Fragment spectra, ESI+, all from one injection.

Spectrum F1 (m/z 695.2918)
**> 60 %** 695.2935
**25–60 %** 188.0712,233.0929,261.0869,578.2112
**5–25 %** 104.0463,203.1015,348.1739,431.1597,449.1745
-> Tentative formulas, best first: C35H43N4O11+ 0.18. Elutes at 1.8 min.

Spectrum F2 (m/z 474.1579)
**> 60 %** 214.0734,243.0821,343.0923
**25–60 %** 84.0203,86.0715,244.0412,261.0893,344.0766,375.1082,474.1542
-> No confident match or formula. Elutes at 1.8 min.

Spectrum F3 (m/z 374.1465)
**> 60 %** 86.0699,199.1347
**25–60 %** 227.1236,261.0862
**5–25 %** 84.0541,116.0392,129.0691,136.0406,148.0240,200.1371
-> Low-mass fragments fit 129.0691 C10H9+, 86.0699 C3H8N3+. Elutes at 1.3 min.

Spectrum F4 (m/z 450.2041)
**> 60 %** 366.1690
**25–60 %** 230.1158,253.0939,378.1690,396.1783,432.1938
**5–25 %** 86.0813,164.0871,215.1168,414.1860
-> Tentative formulas, best first: C22H29FN3O6+ 0.10. Mass differences fit H2O to 432.1938. Elutes at 2.2 min.

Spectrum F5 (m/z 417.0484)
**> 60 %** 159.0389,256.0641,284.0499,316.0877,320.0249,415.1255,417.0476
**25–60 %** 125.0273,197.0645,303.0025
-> No confident match or formula. Elutes at 1.4 min.

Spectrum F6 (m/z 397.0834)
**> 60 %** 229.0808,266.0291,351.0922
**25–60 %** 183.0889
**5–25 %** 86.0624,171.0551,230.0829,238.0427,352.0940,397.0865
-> Tentative formulas, best first: C18H16F3N2O3S+ 0.44. Elutes at 2.4 min.

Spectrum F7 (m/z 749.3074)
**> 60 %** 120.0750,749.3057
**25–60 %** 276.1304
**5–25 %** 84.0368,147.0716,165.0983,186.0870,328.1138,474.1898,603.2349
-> Peaks explained: 276.1304 C9H18N5O5+, 186.0870 C7H12N3O3+, 165.0983 C4H13N4O3+. Ion formula probably C32H45N8O13+. Elutes at 1.2 min.
Possible structures for C32H44N8O13 [M+H]+ (probability): C=C(NC(=O)C(CCC(N)=O)NC(=O)C(N)Cc1ccccc1)C(=O)NC(CCC(=O)O)C(=O)NC(CCC(=O)O)C(=O)NC(CCC(N)=O)C(=O)O (in silico) 0.11; something else 0.89

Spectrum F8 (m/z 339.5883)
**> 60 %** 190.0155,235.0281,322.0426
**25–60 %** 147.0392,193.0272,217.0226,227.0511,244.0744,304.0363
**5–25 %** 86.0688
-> Unassigned. Elutes at 1.4 min.

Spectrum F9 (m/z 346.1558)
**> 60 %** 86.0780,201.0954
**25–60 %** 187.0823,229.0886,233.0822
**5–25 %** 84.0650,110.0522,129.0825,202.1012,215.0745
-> No confident match or formula. Elutes at 2.2 min.

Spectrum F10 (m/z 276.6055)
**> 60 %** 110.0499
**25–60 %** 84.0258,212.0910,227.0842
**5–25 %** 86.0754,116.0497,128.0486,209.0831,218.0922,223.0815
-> Unassigned. Elutes at 1.4 min.

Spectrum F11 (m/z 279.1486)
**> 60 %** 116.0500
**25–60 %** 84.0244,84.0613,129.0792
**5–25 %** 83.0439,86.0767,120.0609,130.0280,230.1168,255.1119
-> Likely formula C18H18N2O ([M+H]+, ion C18H19N2O+). Some main peaks are unassigned, so the spectrum may be mixed. Elutes at 2.2 min.

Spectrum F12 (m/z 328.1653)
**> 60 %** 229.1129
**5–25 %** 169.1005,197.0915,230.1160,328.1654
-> Tentative formulas, best first: C16H21F3N3O+ 0.83. If right, neutral C16H20F3N3O, [M+H]+. Low-mass fragments fit 169.1005 C13H13+. Elutes at 2.3 min.

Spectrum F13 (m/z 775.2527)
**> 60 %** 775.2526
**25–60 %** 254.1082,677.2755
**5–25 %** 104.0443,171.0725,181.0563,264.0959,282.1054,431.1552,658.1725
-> Mass differences fit H3PO4 to 677.2755. Elutes at 2.1 min.

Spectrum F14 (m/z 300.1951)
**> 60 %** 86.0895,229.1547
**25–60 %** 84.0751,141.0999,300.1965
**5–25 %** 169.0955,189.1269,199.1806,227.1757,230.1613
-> Not annotated. Elutes at 1.1 min.

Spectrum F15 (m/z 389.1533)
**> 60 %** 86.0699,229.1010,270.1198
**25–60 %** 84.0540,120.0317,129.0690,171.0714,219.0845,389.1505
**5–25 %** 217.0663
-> Low-mass fragments fit 129.0690 C10H9+, 86.0699 C3H8N3+. Elutes at 1.4 min.

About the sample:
Organism listed for the study: Homo sapiens
Mass spectrometer: maXis
Preparation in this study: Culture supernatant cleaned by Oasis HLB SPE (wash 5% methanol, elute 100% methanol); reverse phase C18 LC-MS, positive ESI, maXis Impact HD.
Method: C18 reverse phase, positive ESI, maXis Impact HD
Material: culture supernatant
Strain: Staphylococcus epidermidis E13A
Extract: SPE, 100% methanol elution
Medium: tryptic soy broth
Setting: aerobic
Data set: HMP cultures full set
